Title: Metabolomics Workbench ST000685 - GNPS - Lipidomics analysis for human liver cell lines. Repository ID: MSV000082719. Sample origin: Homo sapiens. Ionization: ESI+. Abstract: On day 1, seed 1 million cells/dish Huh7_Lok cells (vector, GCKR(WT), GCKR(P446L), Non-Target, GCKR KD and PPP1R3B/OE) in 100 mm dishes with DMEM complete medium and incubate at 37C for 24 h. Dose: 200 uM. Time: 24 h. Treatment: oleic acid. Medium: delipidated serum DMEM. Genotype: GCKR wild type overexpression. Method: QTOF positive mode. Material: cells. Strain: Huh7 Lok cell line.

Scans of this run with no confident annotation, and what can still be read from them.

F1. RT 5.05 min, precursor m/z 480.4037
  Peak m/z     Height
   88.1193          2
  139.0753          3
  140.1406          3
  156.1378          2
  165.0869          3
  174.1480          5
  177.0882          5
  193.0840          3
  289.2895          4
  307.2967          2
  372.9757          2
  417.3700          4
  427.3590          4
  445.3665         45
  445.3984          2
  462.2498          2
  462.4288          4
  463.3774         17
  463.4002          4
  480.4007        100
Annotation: Likely formula C29H50O4 ([M+NH4]+, ion C29H54NO4+).
Chance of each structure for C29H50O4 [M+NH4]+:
Alpha-Tocospiro A, CC(=O)C1(O)C(C)=C(C)C(=O)C12CCC(C)(CCCC(C)CCCC(C)CCCC(C)C)O2 0.18
CC1=C(C)C(=O)C2(CCC(C)(O)CCCC(C)CCCC(C)CCCC(C)C)OC2(C)C1=O 0.12
CC(=O)C12OC(C)(CCCC(C)CCCC(C)CCCC(C)C)CCC1(O)C(=O)C(C)=C2C 0.07
none of these 0.63
Peak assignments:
m/z 139.0753 C8H11O2+
m/z 156.1378 C9H18NO+
m/z 174.1480 C9H20NO2+
m/z 289.2895 C21H37+
m/z 417.3700 C28H49O2+ (CH5NO2 lost)
m/z 445.3665 C29H49O3+ (H2O + NH3 lost)
m/z 463.3774 C29H51O4+ (NH3 lost)
m/z 480.4007 C29H54NO4+ (precursor)

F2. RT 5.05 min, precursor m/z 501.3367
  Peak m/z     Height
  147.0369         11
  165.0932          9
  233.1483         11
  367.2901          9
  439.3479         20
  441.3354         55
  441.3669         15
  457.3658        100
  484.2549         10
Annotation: Best ion formula, uncertain: C29H50KO4+. This ion alone may not settle the call.

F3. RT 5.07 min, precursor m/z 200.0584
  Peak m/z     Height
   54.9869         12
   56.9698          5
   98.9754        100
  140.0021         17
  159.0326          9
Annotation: Likely calcium adduct ion: CaC7H14NO3+.

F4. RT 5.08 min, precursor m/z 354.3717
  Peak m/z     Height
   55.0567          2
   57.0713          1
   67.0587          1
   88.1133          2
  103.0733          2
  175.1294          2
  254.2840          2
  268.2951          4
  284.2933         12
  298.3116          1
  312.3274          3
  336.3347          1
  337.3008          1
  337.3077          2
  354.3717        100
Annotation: Likely formula C23H47NO ([M+H]+, ion C23H48NO+).
Chance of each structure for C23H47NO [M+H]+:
N-(3-methylbutyl)octadecanamide, CCCCCCCCCCCCCCCCCC(=O)NCCC(C)C 0.18
N-pentan-3-yloctadecanamide, CCCCCCCCCCCCCCCCCC(=O)NC(CC)CC 0.03
none of these 0.79
Peak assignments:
m/z 254.2840 C17H36N+
m/z 284.2933 C18H38NO+ (C5H10 lost)
m/z 298.3116 C19H40NO+ (C4H8 lost)
m/z 312.3274 C20H42NO+ (C3H6 lost)
m/z 354.3717 C23H48NO+ (precursor)

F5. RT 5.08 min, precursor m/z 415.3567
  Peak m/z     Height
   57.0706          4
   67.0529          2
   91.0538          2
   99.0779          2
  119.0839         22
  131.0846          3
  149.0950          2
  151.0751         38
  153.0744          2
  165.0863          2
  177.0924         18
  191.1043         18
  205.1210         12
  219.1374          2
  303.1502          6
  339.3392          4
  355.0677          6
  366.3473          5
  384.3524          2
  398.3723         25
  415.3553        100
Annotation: Ion formula C28H47O2+; adduct and structure open. A better scan would help confirm this.

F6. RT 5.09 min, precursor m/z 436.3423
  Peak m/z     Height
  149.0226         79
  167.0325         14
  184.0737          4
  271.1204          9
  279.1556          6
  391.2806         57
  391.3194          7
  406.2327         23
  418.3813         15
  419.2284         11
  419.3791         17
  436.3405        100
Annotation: Ion formula C26H46NO4+; adduct and structure open. A better scan would help confirm this.

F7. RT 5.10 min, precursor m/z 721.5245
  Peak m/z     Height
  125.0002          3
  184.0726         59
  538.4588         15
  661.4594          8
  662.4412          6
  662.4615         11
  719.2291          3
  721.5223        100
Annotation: Likely formula C41H73N2O6P ([M+H]+, ion C41H74N2O6P+).
Peak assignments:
m/z 125.0002 C2H6O4P+
m/z 184.0726 C5H15NO4P+
m/z 661.4594 C39H66O6P+ (C2H8N2 lost)
m/z 662.4615 C39H67O6P+•
m/z 721.5223 C41H74N2O6P+ (precursor)

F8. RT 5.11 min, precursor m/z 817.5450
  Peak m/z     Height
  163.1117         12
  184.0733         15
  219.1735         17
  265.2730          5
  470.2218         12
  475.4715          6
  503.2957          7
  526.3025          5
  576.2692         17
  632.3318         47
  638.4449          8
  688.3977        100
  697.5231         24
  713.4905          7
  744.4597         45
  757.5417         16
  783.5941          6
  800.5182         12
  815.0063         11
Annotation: Mass differences fit NH3 to 800.5182. Small ions: 163.1117 C11H15O+.

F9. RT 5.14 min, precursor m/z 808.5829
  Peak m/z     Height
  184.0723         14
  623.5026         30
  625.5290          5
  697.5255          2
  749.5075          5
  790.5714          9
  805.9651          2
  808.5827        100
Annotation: A weak lead: PC 38:5, C46H82NO8P, [M+H]+. A better scan would help confirm this.
Peak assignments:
m/z 184.0723 C5H15NO4P+
m/z 749.5075 C43H74O8P+ (C3H9N lost)
m/z 790.5714 C46H81NO7P+ (H2O lost)
m/z 808.5827 C46H83NO8P+ (precursor)

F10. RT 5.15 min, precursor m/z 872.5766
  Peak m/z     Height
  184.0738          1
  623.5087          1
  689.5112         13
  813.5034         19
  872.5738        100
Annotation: Probably PC 40:6;O, C48H84NO9P, as [M+Na]+.
Peak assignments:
m/z 813.5034 C45H75NaO9P+ (C3H9N lost)
m/z 872.5738 C48H84NNaO9P+ (precursor)

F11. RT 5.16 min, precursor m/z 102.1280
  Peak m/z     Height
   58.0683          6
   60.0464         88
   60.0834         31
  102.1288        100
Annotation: Best ion formula, uncertain: C6H16N+.

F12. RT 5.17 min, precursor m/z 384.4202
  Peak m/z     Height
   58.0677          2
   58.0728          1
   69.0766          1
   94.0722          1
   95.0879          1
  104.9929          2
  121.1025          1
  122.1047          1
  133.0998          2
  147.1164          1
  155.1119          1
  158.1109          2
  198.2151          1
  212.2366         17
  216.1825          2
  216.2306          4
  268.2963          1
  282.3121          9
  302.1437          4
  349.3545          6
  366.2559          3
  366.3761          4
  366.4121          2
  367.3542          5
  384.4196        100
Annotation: Best ion formula, uncertain: C25H54NO+.

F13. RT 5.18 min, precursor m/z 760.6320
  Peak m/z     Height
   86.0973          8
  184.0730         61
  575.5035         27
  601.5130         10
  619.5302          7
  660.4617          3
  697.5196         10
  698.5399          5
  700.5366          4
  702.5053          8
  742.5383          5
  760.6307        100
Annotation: Probably SM 37:2;O2, C42H83N2O6P, as [M+NH4]+.
Peak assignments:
m/z 184.0730 C5H15NO4P+
m/z 760.6307 C42H87N3O6P+ (precursor)

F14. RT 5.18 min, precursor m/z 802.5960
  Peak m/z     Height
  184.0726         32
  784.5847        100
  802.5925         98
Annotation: Likely formula C44H84NO9P ([M+H]+, ion C44H85NO9P+).
Peak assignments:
m/z 184.0726 C5H15NO4P+
m/z 784.5847 C44H83NO8P+ (H2O lost)
m/z 802.5925 C44H85NO9P+ (precursor)

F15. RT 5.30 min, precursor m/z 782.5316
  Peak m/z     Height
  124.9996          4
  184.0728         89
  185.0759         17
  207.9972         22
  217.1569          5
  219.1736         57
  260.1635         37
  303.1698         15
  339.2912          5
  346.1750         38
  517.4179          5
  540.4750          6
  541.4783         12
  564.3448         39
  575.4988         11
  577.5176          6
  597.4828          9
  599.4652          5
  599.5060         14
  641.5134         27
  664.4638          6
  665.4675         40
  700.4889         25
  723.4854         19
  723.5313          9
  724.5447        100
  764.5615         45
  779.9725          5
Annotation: Best ion formula, uncertain: C43H77NO9P+.
Peak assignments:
m/z 124.9996 C2H6O4P+
m/z 184.0728 C5H15NO4P+
m/z 217.1569 C15H21O+
m/z 219.1736 C15H23O+
m/z 260.1635 C16H22NO2+
m/z 303.1698 C15H28O4P+
m/z 540.4750 C36H62NO2+
m/z 564.3448 C31H51NO6P+
m/z 575.4988 C37H67O4+
m/z 577.5176 C37H69O4+
m/z 641.5134 C41H69O5+
m/z 665.4675 C42H66O4P+
m/z 700.4889 C38H71NO8P+ (C5H6O lost)
m/z 723.4854 C40H70NO8P+•
m/z 723.5313 C42H76O7P+ (CHNO2 lost)
